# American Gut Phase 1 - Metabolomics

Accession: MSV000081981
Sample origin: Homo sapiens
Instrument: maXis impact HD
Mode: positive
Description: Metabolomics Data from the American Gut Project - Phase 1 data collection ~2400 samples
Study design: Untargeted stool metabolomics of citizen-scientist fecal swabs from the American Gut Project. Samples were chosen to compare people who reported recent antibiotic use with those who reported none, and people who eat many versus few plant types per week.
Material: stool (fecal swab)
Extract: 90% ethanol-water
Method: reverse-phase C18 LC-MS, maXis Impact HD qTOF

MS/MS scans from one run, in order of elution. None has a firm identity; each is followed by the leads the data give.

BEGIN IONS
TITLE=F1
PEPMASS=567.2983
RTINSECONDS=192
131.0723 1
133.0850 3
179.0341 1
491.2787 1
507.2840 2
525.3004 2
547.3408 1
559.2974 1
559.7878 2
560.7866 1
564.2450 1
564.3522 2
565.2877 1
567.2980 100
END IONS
Composition C24H48NaO13+; not identified further. This ion alone may not settle the call.

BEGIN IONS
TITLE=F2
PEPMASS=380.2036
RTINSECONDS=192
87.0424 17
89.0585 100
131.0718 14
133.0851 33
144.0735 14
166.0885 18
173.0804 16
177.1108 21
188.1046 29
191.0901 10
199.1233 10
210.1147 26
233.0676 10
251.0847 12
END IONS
Reads as magnesium adduct ion (MgC17H30N3O5+). Confidence 0.62.

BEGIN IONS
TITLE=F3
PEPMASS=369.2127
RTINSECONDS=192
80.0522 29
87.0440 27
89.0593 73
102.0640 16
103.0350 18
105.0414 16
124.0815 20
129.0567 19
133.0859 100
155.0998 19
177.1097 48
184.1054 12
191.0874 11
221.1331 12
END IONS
Best ion formula, uncertain: C16H33O9+. This scan alone may not settle the call. Much of the strong signal is not assigned to this ion.

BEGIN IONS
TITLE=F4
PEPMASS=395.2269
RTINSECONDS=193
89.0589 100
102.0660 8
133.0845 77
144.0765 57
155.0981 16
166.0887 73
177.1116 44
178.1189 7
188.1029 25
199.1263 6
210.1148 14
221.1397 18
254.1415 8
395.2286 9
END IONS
Small ions: 89.0589 C4H9O2+.

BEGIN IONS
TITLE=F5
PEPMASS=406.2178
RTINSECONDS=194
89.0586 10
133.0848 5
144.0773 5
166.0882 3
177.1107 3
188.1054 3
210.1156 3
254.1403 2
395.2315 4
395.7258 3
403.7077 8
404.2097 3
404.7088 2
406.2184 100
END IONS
Reads as magnesium adduct ion (MgC16H35N4O4Cl+). Confidence 0.51.

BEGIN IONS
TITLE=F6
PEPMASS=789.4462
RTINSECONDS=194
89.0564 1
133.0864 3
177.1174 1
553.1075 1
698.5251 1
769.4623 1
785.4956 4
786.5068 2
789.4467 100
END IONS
Best ion formula, uncertain: C34H70NaO18+. This ion alone may not settle the call.

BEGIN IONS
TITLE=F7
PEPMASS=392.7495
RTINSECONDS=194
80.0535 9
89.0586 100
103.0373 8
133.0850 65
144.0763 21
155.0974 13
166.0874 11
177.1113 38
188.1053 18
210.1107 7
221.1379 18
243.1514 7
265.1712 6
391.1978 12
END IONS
Small ions: 144.0763 C5H10N3O2+, 89.0586 C4H9O2+.

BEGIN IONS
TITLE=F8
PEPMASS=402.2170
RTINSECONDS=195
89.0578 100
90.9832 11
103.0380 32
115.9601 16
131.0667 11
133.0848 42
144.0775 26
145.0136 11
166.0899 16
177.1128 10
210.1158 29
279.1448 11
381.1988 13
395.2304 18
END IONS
Small ions: 145.0136 C5H5O5+, 103.0380 C4H7O3+.
